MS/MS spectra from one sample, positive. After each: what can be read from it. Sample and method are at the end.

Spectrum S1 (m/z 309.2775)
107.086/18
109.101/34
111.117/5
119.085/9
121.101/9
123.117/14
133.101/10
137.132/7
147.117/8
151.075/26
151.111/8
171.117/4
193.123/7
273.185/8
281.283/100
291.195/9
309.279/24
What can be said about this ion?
Low-mass fragments fit 151.111 C10H15O+, 137.132 C10H17+, 123.117 C9H15+, 109.101 C8H13+, 107.086 C8H11+. Formula: undetermined. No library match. Retention time: 7.0 min.

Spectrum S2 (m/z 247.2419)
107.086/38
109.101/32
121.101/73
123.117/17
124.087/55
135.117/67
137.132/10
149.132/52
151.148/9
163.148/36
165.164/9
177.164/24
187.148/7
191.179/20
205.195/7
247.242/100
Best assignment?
Low-mass fragments fit 165.164 C12H21+, 163.148 C12H19+, 151.148 C11H19+, 149.132 C11H17+, 137.132 C10H17+, 135.117 C10H15+, 123.117 C9H15+, 109.101 C8H13+, 107.086 C8H11+. Formula: undetermined. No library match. Retention time: 7.0 min.

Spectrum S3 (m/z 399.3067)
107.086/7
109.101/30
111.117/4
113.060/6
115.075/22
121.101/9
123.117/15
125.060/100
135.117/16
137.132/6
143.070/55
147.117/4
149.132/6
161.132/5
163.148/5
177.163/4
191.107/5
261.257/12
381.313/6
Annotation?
Low-mass fragments fit 163.148 C12H19+, 149.132 C11H17+, 143.070 C7H11O3+, 137.132 C10H17+, 135.117 C10H15+, 125.060 C7H9O2+, 123.117 C9H15+, 115.075 C6H11O2+, 113.060 C6H9O2+, 109.101 C8H13+, 107.086 C8H11+. Formula: undetermined. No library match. Retention time: 7.0 min.

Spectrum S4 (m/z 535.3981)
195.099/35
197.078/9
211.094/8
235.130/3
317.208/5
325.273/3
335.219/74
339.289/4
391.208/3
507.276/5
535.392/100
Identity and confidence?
Formula: undetermined. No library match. Retention time: 7.0 min.

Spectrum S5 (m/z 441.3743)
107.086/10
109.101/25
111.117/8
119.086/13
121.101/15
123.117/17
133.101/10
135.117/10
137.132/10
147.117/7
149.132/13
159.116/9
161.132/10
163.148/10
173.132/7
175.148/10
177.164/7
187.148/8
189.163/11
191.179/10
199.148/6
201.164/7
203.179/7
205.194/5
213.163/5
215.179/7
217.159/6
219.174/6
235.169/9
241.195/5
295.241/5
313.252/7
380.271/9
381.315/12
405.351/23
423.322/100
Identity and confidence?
Low-mass fragments fit 173.132 C13H17+, 163.148 C12H19+, 161.132 C12H17+, 159.116 C12H15+, 149.132 C11H17+, 147.117 C11H15+, 137.132 C10H17+, 135.117 C10H15+, 133.101 C10H13+, 123.117 C9H15+, 119.086 C9H11+, 111.117 C8H15+, 109.101 C8H13+, 107.086 C8H11+. Formula: undetermined. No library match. Retention time: 7.0 min.

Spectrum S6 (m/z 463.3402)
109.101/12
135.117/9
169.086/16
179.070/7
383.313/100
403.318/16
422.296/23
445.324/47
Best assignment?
Low-mass fragments fit 169.086 C9H13O3+, 135.117 C10H15+, 109.101 C8H13+. Formula: undetermined. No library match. Retention time: 7.0 min.

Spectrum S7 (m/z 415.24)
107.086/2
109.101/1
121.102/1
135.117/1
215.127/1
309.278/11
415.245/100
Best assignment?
Low-mass fragments fit 135.117 C10H15+, 109.101 C8H13+, 107.086 C8H11+. Formula: undetermined. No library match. Retention time: 7.1 min.

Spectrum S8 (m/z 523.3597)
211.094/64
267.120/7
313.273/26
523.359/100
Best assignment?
Formula: undetermined. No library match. Retention time: 7.1 min.

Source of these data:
Organisms in the study include: Homo sapiens, Felis catus
Instrument: qExactive
Sample: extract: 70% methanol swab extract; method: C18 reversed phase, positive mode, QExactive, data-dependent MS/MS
Title: Fermentation Festival Samples GNPS
